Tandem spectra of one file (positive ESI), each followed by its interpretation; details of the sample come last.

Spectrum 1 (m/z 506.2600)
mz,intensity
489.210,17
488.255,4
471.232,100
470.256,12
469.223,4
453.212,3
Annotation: Tentative composition C29H36N3O5+. Retention 9.4 min.

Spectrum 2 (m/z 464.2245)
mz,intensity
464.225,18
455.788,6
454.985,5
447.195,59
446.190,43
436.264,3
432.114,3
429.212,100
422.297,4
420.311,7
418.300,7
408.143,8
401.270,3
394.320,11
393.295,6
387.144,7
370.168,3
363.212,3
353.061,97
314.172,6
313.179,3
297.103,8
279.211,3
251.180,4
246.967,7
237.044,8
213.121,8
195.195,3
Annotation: Tentative composition C24H34NO8+. Another ion of the same compound would help confirm this. Retention 10.3 min.

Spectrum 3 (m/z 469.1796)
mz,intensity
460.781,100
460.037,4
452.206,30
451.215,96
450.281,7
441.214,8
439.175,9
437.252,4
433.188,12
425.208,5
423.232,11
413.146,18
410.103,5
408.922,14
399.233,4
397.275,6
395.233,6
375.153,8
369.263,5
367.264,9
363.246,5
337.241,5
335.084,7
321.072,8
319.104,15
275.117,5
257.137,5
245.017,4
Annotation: Tentative composition C24H30NaO8+. Retention 10.0 min.

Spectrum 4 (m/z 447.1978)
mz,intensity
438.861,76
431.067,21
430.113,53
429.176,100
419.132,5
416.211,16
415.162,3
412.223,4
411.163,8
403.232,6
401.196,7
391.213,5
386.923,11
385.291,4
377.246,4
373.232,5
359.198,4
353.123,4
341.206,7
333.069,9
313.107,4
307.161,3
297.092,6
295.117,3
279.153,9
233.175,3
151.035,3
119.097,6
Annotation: The ion is C24H31O8+. A better scan would help confirm this. Much of the strong signal is not assigned to this ion. Retention 10.0 min.

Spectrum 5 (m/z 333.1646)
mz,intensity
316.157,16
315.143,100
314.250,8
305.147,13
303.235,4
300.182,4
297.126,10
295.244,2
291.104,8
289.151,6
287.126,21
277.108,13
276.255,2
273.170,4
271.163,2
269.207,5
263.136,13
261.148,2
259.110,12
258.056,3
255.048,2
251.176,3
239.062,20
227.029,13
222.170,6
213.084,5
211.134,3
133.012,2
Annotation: Tentative composition C17H26NaO5+. A better scan would help confirm this. Much of the strong signal is not assigned to this ion. Retention 9.5 min.

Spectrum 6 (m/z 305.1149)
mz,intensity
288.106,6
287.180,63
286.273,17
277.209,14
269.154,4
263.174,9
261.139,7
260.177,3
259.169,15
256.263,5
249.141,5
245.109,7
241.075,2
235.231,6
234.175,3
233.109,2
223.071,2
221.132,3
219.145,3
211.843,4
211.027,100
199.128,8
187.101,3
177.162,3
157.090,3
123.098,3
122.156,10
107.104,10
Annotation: Tentative composition C20H17O3+. A better scan would help confirm this. Much of the strong signal is not assigned to this ion. Retention 9.2 min.

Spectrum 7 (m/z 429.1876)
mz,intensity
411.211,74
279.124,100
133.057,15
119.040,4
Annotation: Tentative composition C24H29O7+. A better scan would help confirm this. Retention 9.6 min.

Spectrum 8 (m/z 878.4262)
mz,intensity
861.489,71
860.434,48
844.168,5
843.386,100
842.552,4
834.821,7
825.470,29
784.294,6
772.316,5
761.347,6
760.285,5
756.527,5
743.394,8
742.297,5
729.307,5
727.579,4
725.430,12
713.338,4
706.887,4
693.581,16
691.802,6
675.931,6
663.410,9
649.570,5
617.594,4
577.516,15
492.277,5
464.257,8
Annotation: Tentative composition C48H64NO14+. Another ion of the same compound would help confirm this. Retention 10.0 min.

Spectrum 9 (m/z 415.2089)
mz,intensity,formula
397.180,20,
379.174,2,
313.126,3,
295.055,28,
279.071,4,
277.072,7,
247.054,4,
203.073,4,
151.022,2,
132.981,5,
126.970,7,
119.048,100,C8H7O+
91.041,3,
Annotation: Tentative composition C24H31O6+. Retention 9.8 min.
Candidates for C24H30O6 [M+H]+, with the chance of each: Cc1cccc(C(=O)OOC(C)(C)CCC(C)(C)OOC(=O)c2cccc(C)c2)c1 21%; Cc1ccccc1C(=O)OOC(C)(C)CCC(C)(C)OOC(=O)c1ccccc1C 3%; not listed 76%

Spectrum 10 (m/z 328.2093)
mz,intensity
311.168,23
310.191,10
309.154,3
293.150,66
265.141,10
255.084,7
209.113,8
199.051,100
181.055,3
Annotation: Tentative composition C17H30NO5+. A better scan would help confirm this. Much of the strong signal is not assigned to this ion. Retention 10.1 min.

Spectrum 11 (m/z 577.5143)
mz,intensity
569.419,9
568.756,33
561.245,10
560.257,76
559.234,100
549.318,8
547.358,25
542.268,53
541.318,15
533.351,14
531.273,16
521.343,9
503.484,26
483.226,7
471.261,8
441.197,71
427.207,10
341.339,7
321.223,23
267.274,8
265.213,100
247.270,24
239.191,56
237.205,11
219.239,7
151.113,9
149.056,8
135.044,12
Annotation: The ion is C37H69O4+. A better scan would help confirm this. Much of the strong signal is not assigned to this ion. Retention 9.5 min.

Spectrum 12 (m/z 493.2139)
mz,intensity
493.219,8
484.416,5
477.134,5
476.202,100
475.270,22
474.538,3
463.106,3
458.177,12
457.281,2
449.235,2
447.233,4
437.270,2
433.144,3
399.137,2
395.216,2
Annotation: Tentative composition C24H33N2O9+. A better scan would help confirm this. Much of the strong signal is not assigned to this ion. Retention 9.8 min.

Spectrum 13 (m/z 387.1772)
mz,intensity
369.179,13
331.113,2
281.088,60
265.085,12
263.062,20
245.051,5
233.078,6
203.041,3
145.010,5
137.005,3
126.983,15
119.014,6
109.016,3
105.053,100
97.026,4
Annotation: Tentative composition C22H27O6+. A better scan would help confirm this. Much of the strong signal is not assigned to this ion. Retention 9.4 min.

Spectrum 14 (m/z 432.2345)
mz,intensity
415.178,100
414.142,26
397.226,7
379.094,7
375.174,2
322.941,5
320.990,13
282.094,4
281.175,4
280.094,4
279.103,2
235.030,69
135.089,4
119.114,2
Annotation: Tentative composition C24H34NO6+. A better scan would help confirm this. Much of the strong signal is not assigned to this ion. Retention 9.9 min.

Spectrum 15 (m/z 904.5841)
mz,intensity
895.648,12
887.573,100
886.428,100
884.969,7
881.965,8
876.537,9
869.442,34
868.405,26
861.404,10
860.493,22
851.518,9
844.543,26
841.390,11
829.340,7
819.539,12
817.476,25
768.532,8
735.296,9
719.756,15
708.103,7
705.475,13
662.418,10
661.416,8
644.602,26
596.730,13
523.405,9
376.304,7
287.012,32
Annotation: Tentative composition C47H87NO13P+. Another ion of the same compound would help confirm this. Retention 9.8 min.

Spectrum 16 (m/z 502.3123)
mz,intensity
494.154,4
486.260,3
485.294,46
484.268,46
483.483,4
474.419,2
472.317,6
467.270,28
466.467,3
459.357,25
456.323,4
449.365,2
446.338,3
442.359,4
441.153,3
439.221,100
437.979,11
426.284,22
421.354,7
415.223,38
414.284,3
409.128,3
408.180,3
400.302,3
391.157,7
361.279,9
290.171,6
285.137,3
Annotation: The ion is C29H44NO6+. A better scan would help confirm this. Much of the strong signal is not assigned to this ion. Retention 9.9 min.

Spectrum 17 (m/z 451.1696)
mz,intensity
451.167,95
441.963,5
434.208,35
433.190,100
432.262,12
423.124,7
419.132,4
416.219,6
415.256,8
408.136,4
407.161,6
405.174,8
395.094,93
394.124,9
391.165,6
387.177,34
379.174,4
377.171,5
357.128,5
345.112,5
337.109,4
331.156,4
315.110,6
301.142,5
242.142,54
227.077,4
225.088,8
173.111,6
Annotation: Tentative composition C24H28NaO7+. Another ion of the same compound would help confirm this. Much of the strong signal is not assigned to this ion. Retention 9.3 min.

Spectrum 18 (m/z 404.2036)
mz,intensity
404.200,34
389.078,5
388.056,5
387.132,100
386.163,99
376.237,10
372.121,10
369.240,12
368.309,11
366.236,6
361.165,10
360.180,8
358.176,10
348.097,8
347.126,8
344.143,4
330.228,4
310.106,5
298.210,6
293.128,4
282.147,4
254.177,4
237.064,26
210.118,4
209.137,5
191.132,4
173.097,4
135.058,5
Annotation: Tentative composition C22H30NO6+. A better scan would help confirm this. Much of the strong signal is not assigned to this ion. Retention 9.6 min.

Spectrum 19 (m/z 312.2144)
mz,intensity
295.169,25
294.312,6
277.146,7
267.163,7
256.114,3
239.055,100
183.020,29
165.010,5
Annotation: The ion is C17H30NO4+. A better scan would help confirm this. Much of the strong signal is not assigned to this ion. Retention 10.3 min.

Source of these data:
Species: Homo sapiens
Instrument: LTQ Orbitrap Velos
Preparation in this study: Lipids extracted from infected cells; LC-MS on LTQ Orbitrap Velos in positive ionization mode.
Time: 60 h post-infection
Strain: 2B4
Treatment: icSARS-CoV delta ORF6 mutant infection
Material: cells
Method: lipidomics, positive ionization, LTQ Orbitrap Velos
Dose: MOI 5
Title: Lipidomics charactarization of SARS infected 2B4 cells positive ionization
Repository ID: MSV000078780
